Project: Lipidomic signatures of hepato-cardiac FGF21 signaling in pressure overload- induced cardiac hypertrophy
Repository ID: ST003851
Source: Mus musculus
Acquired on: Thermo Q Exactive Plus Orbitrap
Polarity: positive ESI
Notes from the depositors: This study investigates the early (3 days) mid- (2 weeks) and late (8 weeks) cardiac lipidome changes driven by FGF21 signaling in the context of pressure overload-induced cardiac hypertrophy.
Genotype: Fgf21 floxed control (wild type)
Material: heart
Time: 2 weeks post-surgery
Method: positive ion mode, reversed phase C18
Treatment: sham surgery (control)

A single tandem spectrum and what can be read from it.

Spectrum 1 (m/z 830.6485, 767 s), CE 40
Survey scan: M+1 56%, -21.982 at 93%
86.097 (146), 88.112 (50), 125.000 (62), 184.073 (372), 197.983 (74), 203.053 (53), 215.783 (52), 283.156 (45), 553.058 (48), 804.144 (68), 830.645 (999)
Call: Low-mass fragments fit 88.112 C5H14N+, 86.097 C5H12N+.
